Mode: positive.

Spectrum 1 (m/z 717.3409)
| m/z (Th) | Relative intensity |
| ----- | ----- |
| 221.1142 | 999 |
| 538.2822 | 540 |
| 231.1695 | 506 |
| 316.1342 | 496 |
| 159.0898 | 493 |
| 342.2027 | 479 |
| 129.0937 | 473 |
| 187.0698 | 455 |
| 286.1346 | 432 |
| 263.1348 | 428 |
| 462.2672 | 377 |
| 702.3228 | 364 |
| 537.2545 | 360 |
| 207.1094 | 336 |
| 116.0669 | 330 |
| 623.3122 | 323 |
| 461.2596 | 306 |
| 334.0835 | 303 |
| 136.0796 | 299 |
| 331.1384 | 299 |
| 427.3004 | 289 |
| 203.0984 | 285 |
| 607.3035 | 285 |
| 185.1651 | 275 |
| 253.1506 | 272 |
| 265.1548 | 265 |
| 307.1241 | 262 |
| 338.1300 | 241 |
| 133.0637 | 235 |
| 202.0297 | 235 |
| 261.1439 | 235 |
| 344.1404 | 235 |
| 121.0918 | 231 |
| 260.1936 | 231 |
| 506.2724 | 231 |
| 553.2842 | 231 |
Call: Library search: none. Formula: undetermined. RT = 4.4 min

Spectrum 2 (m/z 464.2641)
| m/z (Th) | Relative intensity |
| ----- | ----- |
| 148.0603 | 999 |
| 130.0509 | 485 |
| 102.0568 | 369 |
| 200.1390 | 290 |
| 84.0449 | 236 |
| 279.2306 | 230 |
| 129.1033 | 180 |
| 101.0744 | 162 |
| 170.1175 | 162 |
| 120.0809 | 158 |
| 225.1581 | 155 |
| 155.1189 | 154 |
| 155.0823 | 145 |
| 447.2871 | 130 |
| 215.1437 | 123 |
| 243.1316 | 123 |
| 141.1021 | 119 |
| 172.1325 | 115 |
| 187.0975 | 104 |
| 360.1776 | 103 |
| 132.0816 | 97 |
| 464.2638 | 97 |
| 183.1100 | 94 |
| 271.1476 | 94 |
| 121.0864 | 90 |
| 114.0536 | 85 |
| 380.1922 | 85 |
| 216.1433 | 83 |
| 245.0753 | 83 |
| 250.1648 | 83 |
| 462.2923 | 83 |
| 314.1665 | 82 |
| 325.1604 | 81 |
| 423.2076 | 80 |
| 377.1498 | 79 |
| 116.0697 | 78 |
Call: Best ion formula, uncertain: C25H38NO7+. RT = 4.5 min

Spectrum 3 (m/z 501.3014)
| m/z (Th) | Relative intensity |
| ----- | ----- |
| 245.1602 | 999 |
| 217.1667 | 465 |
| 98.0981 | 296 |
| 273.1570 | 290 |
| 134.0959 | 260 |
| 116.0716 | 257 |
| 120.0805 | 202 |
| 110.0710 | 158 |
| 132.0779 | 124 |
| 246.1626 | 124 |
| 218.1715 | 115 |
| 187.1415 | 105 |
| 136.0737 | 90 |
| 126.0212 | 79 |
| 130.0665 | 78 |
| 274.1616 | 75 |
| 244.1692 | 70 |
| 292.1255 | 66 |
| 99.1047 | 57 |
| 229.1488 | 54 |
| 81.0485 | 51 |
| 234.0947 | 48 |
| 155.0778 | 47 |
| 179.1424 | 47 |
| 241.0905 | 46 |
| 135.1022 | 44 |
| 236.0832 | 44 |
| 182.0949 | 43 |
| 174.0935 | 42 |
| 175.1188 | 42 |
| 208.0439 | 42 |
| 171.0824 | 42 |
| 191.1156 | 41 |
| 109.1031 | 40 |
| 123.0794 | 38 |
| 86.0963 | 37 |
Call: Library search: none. Formula: undetermined. Small ions: 134.0959 C9H12N+, 110.0710 C5H8N3+. Possible markers: 110.0710 (histidine immonium). RT = 4.5 min

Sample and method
Organism: Mus musculus
Instrument: maXis
Sample metadata: extract: methanol-water (7:3); method: C18 reverse phase, ESI positive, maXis Impact HD; material: caecum; background: antibiotic treated (ampicillin, vancomycin, neomycin, metronidazole); health: healthy; treatment: gavage of phenylalanocholic, leucocholic and tyrosocholic acid mix
Dataset: Antibiotic Mice All Tissue
